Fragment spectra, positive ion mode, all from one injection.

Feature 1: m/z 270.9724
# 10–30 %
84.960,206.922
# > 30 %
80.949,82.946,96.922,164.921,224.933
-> Reads as inorganic or metal-containing ion. (p = 0.80). tR 35 s.

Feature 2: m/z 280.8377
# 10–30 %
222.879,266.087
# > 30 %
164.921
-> Reads as inorganic or metal-containing ion. (p = 0.80). tR 46 s.

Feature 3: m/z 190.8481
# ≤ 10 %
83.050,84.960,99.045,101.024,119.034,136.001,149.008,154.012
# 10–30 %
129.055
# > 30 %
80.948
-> No confident match or formula. tR 47 s.

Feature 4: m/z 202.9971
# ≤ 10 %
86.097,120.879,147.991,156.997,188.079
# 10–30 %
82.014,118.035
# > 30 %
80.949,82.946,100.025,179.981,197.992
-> Probably not a sample metabolite as such: magnesium adduct ion, MgC4H7N2O4S+. (p = 0.50). tR 47 s.

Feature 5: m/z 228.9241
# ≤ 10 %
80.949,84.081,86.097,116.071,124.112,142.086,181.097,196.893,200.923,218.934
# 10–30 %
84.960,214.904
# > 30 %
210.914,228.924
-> Losses from the precursor: H2O to 210.914. tR 49 s.

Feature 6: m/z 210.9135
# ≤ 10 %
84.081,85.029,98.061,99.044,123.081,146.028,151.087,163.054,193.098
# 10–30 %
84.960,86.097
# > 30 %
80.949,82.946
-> Unassigned. tR 50 s.

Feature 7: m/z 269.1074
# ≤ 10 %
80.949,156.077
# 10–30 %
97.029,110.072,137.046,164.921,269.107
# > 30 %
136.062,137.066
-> Losses from the precursor: C5H8O4 to 137.066. Small ions: 156.077 C6H10N3O2+, 137.046 C5H5N4O+, 110.072 C5H8N3+, 97.029 C5H5O2+. tR 52 s.

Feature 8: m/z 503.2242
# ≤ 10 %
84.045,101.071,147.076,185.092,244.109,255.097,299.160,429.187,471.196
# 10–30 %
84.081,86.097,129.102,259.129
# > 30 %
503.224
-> Candidate ion formulas, none certain: C22H35N2O11+ (91% of fragment height). Small ions: 147.076 C5H11N2O3+, 129.102 C6H13N2O+, 101.071 C4H9N2O+, 86.097 C5H12N+, 84.081 C5H10N+, 84.045 C4H6NO+. tR 90 s.

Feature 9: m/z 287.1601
# ≤ 10 %
84.045 [C4H6NO+],100.076 [C5H10NO+],116.071 [C5H10NO2+]
# 10–30 %
84.081 [C5H10N+],128.071 [C6H10NO2+],129.102 [C6H13N2O+]
# > 30 %
86.097 [C5H12N+],188.092 [C8H14NO4+ (loss of C5H9NO)]
-> Best ion formula, uncertain: C13H23N2O5+. (p = 0.79). tR 169 s.

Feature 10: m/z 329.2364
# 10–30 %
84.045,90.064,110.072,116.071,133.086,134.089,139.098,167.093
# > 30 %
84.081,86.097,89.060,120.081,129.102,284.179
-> Best ion formula, uncertain: C14H34NO7+. The selected precursor is its M+1 isotope peak. (p = 0.78). tR 174 s.

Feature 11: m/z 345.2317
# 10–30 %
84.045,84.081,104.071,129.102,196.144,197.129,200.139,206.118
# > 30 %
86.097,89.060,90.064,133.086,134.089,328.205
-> Composition C14H34NO8+; not identified further. Class: Organooxygen compounds. The selected precursor is its M+1 isotope peak. (p = 0.97). tR 179 s.

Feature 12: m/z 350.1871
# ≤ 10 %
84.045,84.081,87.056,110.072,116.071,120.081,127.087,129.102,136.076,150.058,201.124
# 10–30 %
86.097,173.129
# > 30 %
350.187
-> Small ions: 173.129 C8H17N2O2+, 136.076 C8H10NO+, 129.102 C6H13N2O+, 127.087 C6H11N2O+, 120.081 C8H10N+, 116.071 C5H10NO2+, 110.072 C5H8N3+, 87.056 C3H7N2O+, 86.097 C5H12N+, 84.081 C5H10N+, 84.045 C4H6NO+. tR 187 s.

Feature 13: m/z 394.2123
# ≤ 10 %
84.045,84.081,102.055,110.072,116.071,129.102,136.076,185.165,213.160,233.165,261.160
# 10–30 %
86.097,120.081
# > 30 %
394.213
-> Candidate ion formulas, none certain: C23H28N3O3+ (97% of fragment height). If right, neutral C23H27N3O3, [M+H]+. Under C23H28N3O3+: fragments: 261.160 C15H21N2O2+, 233.165 C14H21N2O+, 213.160 C11H21N2O2+, 185.165 C10H21N2O+, 136.076 C8H10NO+, 129.102 C6H13N2O+, 120.081 C8H10N+, 116.071 C5H10NO2+, 110.072 C5H8N3+, 102.055 C4H8NO2+, 86.097 C5H12N+, 84.081 C5H10N+, 84.045 C4H6NO+. tR 204 s.

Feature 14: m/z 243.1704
# ≤ 10 %
95.050 [C6H7O+],119.086 [C9H11+],123.081,146.118 [C7H16NO2+ (loss of C5H7NO)],149.096 [C10H13O+ (loss of C2H10N2O2)],159.117,207.138,225.148
# 10–30 %
99.045 [C5H7O2+]
# > 30 %
86.097 [C5H12N+],130.086 [C6H12NO2+],243.170 [precursor]
-> C12H23N2O3+; most likely C12H22N2O3 as [M+H]+. No structure assigned. Class: Carboxylic acids and derivatives. (p = 0.88). tR 225 s.

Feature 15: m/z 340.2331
# ≤ 10 %
84.045 [C4H6NO+],103.039 [C4H7O3+],131.070 [C6H11O3+],136.076 [C8H10NO+]
# 10–30 %
84.081 [C5H10N+],86.097 [C5H12N+],120.081 [C8H10N+],129.103,252.142,308.207 [C14H30NO6+ (loss of CH4O)],325.171
# > 30 %
87.045 [C4H7O2+],175.097 [C8H15O4+],340.234 [precursor]
-> Best ion formula, uncertain: C15H34NO7+. Another ion of the same compound would help confirm this. (p = 0.57). tR 235 s.

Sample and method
Source given for the study: environmental samples
Instrument: Q Exactive
Study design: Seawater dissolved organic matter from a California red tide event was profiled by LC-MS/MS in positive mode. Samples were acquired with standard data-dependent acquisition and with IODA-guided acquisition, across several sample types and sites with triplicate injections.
Run details: method: DDA acquisition, positive mode; material: seawater dissolved organic matter
Project: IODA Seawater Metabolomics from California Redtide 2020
